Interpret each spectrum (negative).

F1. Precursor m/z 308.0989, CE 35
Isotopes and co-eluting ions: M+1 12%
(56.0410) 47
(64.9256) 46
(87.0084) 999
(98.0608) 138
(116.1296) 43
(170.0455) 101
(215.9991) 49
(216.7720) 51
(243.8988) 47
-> Tentatively N-acetylneuraminate, CC(=O)NC1C(O)CC(O)(C(=O)O)OC1C(O)C(O)CO (C11H19NO9, [M-H]-). tR 420 s.
Annotated peaks: 87.0084 C3H3O3-; 98.0608 C5H8NO-; 170.0455 C7H8NO4-
Structure candidates for C11H19NO9 [M-H]-, most likely first: 0.52 N-acetylneuraminate, CC(=O)NC1C(O)CC(O)(C(=O)O)OC1C(O)C(O)CO; 0.08 Aceneuramic acid, CC(=O)NC(C(O)CC(=O)C(=O)O)C(O)C(O)C(O)CO; 0.40 other

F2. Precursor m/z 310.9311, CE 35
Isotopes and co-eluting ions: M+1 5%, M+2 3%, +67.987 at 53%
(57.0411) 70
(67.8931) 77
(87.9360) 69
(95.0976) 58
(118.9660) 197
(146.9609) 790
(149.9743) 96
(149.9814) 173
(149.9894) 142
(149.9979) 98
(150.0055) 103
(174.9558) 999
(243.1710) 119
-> Likely inorganic or metal-containing ion. tR 420 s.

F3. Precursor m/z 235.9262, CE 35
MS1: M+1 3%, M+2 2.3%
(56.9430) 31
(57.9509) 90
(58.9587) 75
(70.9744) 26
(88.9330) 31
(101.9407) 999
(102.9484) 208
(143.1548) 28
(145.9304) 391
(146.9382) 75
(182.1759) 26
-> Likely inorganic or metal-containing ion. tR 420 s.

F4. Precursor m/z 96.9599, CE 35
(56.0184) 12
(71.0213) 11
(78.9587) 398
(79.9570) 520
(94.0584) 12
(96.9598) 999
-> Likely inorganic or metal-containing ion. tR 420 s.

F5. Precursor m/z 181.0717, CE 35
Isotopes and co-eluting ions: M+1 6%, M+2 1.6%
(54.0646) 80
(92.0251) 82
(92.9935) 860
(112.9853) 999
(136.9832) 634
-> Ion formula probably C6H13O6-. Much of the strong signal is not assigned to this ion. tR 421 s.

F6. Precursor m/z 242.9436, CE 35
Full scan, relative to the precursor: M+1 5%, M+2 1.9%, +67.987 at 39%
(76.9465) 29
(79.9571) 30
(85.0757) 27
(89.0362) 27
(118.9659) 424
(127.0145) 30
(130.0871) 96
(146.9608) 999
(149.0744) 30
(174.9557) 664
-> Likely inorganic or metal-containing ion. A better scan would help confirm this. tR 421 s.

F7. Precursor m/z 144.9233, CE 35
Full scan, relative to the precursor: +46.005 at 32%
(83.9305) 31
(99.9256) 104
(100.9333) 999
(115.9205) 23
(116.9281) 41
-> Likely inorganic or metal-containing ion. tR 421 s.

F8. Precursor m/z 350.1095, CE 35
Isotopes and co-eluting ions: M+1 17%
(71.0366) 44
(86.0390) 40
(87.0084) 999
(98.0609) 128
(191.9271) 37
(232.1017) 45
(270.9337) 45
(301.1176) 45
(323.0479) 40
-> Likely formula C13H21NO10 ([M-H]-, ion C13H20NO10-). A better scan would help confirm this. tR 421 s.
Annotated peaks: 87.0084 C3H3O3-; 98.0609 C5H8NO-
Structure candidates for C13H21NO10 [M-H]-, most likely first: 0.35 N-Acetyl-9-O-acetylneuraminic acid, CC(=O)NC1C(O)CC(O)(C(=O)O)OC1C(O)C(O)COC(C)=O; 0.10 7-O-Acetyl-N-acetylneuraminic acid, CC(=O)NC1C(O)CC(O)(C(=O)O)OC1C(OC(C)=O)C(O)CO; 0.06 CC(=O)NC1C(OC(C)=O)CC(O)(C(=O)O)OC1C(O)C(O)CO; 0.49 other

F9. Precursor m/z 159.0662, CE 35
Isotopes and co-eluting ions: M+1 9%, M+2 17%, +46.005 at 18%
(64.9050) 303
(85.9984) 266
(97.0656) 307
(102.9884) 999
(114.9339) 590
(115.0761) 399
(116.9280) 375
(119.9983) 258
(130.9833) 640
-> The ion is C7H11O4-. Much of the strong signal is not assigned to this ion. tR 421 s.

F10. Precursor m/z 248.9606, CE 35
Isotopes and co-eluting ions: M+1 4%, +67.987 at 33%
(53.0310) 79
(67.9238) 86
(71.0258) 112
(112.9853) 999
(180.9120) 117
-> Likely inorganic or metal-containing ion. tR 422 s.

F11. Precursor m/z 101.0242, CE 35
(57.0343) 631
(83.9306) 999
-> The ion is C4H5O3-. May be an in-source fragment. The spectrum may be mixed. tR 422 s.

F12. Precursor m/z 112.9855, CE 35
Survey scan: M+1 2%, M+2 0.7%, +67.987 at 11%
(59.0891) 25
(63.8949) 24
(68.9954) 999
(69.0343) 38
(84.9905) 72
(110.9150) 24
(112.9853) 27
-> [M-H]- of C2HF3O2, probably Trifluoroacetic acid, O=C(O)C(F)(F)F. tR 422 s.
Annotated peaks: 68.9954 CF3- loss of CO2; 84.9905 CF3O- loss of CO; 112.9853 C2F3O2- precursor
Structure candidates for C2HF3O2 [M-H]-, most likely first: 0.81 Trifluoroacetic acid, O=C(O)C(F)(F)F; 0.19 other

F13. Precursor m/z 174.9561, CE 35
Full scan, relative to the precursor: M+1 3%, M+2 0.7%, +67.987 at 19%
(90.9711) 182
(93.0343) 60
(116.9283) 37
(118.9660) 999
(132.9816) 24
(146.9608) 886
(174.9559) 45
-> Probably not a sample metabolite as such: calcium adduct ion, CaC3H3O6-. tR 422 s.

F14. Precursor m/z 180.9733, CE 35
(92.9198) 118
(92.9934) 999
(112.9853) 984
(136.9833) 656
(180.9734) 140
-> Likely inorganic or metal-containing ion. The spectrum may be mixed. tR 423 s.

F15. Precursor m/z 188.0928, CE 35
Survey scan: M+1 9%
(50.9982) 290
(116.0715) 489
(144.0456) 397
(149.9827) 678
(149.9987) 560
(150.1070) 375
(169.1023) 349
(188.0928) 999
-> Ion formula probably C8H14NO4-. Much of the strong signal is not assigned to this ion. tR 423 s.

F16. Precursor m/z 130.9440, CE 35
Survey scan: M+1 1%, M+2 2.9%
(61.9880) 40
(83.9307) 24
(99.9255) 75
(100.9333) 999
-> Likely inorganic or metal-containing ion. tR 424 s.

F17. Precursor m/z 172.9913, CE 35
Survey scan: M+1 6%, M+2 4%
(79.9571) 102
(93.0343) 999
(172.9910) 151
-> Tentatively Phenylsulfate, O=S(=O)(O)Oc1ccccc1 (C6H6O4S, [M-H]-). Likely class: Organic sulfuric acids and derivatives. tR 424 s.
Annotated peaks: 93.0343 C6H5O- loss of SO3; 172.9910 C6H5O4S- precursor
Structure candidates for C6H6O4S [M-H]-, most likely first: 0.60 Phenylsulfate, O=S(=O)(O)Oc1ccccc1; 0.40 other

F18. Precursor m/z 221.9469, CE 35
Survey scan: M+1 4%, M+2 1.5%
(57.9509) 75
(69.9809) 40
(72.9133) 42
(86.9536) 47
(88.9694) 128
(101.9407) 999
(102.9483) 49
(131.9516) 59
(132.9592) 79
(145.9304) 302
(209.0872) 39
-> Likely inorganic or metal-containing ion. tR 424 s.

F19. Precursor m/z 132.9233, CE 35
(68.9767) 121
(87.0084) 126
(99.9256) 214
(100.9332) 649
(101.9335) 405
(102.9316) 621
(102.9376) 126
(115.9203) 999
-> Likely inorganic or metal-containing ion. tR 424 s.

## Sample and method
Sample origin: Homo sapiens
Acquired on: Thermo Fusion Tribrid Orbitrap
This injection: material: colon biopsy; clinical group: non-IBD control; treatment: none (non-IBD control); sample source: Biopsy; factor: Control; chromatography: Reversed phase; ACQUITY UPLC CSH C18 (100 x 1 mm, 1.7 um)
Dataset: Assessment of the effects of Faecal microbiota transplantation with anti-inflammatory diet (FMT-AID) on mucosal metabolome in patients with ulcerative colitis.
